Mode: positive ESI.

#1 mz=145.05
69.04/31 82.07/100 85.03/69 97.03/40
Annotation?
Ion formula probably C6H9O4+. This scan alone may not settle the call. RT 9.8 min. Energy setting: 20.

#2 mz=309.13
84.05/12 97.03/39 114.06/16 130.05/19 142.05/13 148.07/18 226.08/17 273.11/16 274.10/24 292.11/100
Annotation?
Ion formula C11H21N2O8+; adduct and structure open. This scan alone may not settle the call. RT 10.8 min. Energy setting: 20.

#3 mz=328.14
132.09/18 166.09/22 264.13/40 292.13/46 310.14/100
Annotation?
Ion formula C15H22NO7+; adduct and structure open. This scan alone may not settle the call. RT 11.0 min. Energy setting: 20.

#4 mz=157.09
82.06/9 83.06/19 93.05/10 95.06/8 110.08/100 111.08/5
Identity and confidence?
Ion formula probably C8H13O3+. The call may need more than this one scan. RT 13.2 min. Energy setting: 20.

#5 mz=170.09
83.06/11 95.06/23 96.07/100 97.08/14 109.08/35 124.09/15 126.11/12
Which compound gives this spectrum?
Ion formula C7H12N3O2+; adduct and structure open. This scan alone may not settle the call. RT 13.4 min. Energy setting: 20.

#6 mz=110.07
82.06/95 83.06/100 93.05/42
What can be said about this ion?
Ion formula probably C5H8N3+. This scan alone may not settle the call. RT 13.4 min. Energy setting: 20.

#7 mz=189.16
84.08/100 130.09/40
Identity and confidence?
Ion formula C9H21N2O2+; adduct and structure open. This scan alone may not settle the call. RT 14.4 min. Energy setting: 20.

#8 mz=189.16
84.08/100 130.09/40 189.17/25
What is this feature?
Ion formula probably C9H21N2O2+. This scan alone may not settle the call. RT 14.7 min. Energy setting: 20.

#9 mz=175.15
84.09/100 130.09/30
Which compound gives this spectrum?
Ion formula probably C8H19N2O2+. This scan alone may not settle the call. RT 14.8 min. Energy setting: 20.

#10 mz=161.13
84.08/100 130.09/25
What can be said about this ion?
Ion formula probably C7H17N2O2+. This scan alone may not settle the call. RT 15.4 min. Energy setting: 20.

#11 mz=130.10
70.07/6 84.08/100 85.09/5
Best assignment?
Ion formula probably C5H12N3O+. This scan alone may not settle the call. RT 16.3 min. Energy setting: 20.

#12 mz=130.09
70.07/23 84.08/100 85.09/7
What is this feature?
Ion formula C6H12NO2+; adduct and structure open. This scan alone may not settle the call. RT 16.4 min. Energy setting: 20.

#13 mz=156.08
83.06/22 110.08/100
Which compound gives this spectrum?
Ion formula C6H10N3O2+; adduct and structure open. This scan alone may not settle the call. RT 16.4 min. Energy setting: 20.

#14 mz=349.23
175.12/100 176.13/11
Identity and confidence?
[2M+H]+ of C6H14N4O2; best candidate, uncertain: Arginine, NC(N)=NCCCC(N)C(=O)O. Class: Carboxylic acids and derivatives. Another ion of the same compound would help confirm this. RT 16.9 min. Energy setting: 20.

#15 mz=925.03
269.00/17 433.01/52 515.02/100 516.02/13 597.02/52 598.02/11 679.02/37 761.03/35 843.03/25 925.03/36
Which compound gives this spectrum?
Probably not a sample metabolite as such: salt cluster ion, C22H33O22Na12+. This scan alone may not settle the call. RT 17.4 min. Energy setting: 20.

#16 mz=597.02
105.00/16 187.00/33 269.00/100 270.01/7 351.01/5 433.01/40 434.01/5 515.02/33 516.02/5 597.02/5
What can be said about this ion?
Probably not a sample metabolite as such: salt cluster ion, C14H21O14Na8+. This scan alone may not settle the call. RT 17.5 min. Energy setting: 20.

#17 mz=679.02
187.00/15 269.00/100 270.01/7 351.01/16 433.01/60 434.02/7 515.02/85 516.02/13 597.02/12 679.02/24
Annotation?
Probably not a sample metabolite as such: salt cluster ion, C16H24O16Na9+. This scan alone may not settle the call. RT 17.5 min. Energy setting: 20.

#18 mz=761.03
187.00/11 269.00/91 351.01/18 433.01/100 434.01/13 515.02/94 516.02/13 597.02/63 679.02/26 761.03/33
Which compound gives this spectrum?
Probably not a sample metabolite as such: salt cluster ion, C18H27O18Na10+. This scan alone may not settle the call. RT 17.5 min. Energy setting: 20.

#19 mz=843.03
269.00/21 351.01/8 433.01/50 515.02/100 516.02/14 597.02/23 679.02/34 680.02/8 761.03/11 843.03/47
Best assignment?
Probably not a sample metabolite as such: salt cluster ion, C20H30O20Na11+. This scan alone may not settle the call. RT 17.5 min. Energy setting: 20.

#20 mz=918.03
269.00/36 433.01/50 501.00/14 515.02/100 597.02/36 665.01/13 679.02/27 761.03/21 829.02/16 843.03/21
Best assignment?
Likely multiply charged ion. Another ion of the same compound would help confirm this. RT 17.5 min. Energy setting: 20.

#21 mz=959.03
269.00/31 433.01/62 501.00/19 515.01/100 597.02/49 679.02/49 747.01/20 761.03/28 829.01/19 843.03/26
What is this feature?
Likely multiply charged ion. Another ion of the same compound would help confirm this. RT 17.5 min. Energy setting: 20.

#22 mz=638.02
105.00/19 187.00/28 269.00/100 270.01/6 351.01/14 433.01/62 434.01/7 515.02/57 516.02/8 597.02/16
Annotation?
Likely multiply charged ion. Another ion of the same compound would help confirm this. RT 17.5 min. Energy setting: 20.

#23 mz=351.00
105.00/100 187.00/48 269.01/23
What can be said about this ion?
Probably not a sample metabolite as such: salt cluster ion, C8H12O8Na5+. This scan alone may not settle the call. RT 17.6 min. Energy setting: 20.

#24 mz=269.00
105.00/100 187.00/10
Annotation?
Probably not a sample metabolite as such: salt cluster ion, C6H9O6Na4+. This scan alone may not settle the call. RT 17.7 min. Energy setting: 20.

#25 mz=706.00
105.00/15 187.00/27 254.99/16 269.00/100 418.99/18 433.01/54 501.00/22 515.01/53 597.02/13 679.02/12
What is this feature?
Likely multiply charged ion. Another ion of the same compound would help confirm this. RT 17.8 min. Energy setting: 20.

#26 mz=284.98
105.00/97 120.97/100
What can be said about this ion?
Likely inorganic or metal-containing ion. This scan alone may not settle the call. RT 17.8 min. Energy setting: 20.

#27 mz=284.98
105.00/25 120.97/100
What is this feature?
Likely inorganic or metal-containing ion. This scan alone may not settle the call. RT 17.9 min. Energy setting: 20.

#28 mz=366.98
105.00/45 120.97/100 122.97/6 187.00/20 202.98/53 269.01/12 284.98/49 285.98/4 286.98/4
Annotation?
Likely inorganic or metal-containing ion. This scan alone may not settle the call. RT 18.0 min. Energy setting: 20.

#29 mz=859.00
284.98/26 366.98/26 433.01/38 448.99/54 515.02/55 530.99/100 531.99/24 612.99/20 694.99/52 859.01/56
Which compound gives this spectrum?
Probably not a sample metabolite as such: salt cluster ion, C18H30O22PNa10+. This scan alone may not settle the call. RT 18.0 min. Energy setting: 20.

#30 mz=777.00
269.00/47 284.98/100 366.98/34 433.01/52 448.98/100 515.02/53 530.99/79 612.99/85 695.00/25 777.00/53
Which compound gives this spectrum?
Probably not a sample metabolite as such: salt cluster ion, C16H27O20PNa9+. This scan alone may not settle the call. RT 18.0 min. Energy setting: 20.

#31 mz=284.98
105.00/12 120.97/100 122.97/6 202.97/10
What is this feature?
Likely inorganic or metal-containing ion. This scan alone may not settle the call. RT 18.0 min. Energy setting: 20.

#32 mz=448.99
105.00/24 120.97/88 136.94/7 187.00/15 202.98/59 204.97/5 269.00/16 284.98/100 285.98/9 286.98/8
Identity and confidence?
Likely inorganic or metal-containing ion. This scan alone may not settle the call. RT 18.0 min. Energy setting: 20.

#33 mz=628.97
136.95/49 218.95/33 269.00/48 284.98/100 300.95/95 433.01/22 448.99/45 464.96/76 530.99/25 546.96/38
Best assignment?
Likely inorganic or metal-containing ion. This scan alone may not settle the call. RT 18.1 min. Energy setting: 20.

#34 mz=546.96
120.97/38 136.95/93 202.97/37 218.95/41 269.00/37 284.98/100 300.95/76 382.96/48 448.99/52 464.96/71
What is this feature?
Likely inorganic or metal-containing ion. This scan alone may not settle the call. RT 18.1 min. Energy setting: 20.

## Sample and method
Source: Homo sapiens
Mass spectrometer: Bruker Impact II QqTOF
Preparation in this study: Serum extracted with methanol and methyl tert-butyl ether, polar phase reconstituted in acetonitrile/water; HILIC (SeQuant ZIC-pHILIC) LC-MS/MS on Bruker Impact II QqTOF, data-dependent acquisition, positive mode.
Sample: method: HILIC; SeQuant ZIC-pHILIC Column; Bruker Impact II QqTOF; clinical group: compensated NAFLD-related cirrhosis; material: serum; chromatography: HILIC; SeQuant ZIC-pHILIC Column
Study: Cirrhosis-related metabolomics study
Repository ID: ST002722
